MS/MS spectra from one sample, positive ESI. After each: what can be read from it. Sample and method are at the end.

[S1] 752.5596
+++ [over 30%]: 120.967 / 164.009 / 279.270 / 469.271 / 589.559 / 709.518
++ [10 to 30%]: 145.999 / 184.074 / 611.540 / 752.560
Mass differences fit C2H8NO4P to 611.540. Tentative composition C41H80NNaO7P+. A better scan would help confirm this. (p = 0.88). Eluted at 1384 s.

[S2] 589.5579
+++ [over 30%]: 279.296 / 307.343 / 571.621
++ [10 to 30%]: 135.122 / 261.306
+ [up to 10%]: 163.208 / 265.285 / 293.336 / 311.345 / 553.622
Tentative composition C39H73O3+. A better scan would help confirm this. Much of the strong signal is not assigned to this ion. Eluted at 1388 s.

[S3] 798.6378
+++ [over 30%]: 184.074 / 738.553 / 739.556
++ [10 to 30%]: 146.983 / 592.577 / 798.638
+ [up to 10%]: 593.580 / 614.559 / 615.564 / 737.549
Tentative composition C46H89NO7P+. A better scan would help confirm this. Eluted at 1388 s.

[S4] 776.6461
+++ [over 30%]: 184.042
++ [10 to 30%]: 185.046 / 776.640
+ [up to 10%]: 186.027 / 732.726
Tentative composition C44H89NO7P+. What was isolated is the M+2 isotope of that ion. Eluted at 1389 s.

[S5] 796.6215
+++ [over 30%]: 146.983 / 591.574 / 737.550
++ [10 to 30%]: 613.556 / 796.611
Mass differences fit C3H9N to 737.550. Main product ions: 737.550 C41H79NaO7P+, 591.574 C39H75O3+, 146.983 C2H5NaO4P+. Tentative composition C44H88NNaO7P+. (p = 0.80). Eluted at 1390 s.

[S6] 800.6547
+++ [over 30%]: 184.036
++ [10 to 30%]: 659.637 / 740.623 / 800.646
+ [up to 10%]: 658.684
Mass differences fit C2H8NO4P to 659.637. Tentative composition C46H91NO7P+. A better scan would help confirm this. Eluted at 1391 s.

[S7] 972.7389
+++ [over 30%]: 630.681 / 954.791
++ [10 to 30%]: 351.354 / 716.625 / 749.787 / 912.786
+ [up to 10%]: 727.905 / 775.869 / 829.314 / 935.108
Tentative composition C54H102NO13+. Eluted at 1392 s.

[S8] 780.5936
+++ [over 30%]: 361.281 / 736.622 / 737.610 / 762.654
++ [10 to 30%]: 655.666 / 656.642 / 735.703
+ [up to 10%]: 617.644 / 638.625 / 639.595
Tentative composition C45H83NO7P+. Much of the strong signal is not assigned to this ion. Eluted at 1396 s.

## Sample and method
Organism or sample type: Homo sapiens
MS platform: LTQ Orbitrap Velos
Preparation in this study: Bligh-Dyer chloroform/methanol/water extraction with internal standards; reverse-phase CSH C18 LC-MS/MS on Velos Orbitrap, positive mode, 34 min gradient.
Strain: HEK293T
Time: 48 h
Material: cells
Treatment: viral protein NSP12 plasmid
Data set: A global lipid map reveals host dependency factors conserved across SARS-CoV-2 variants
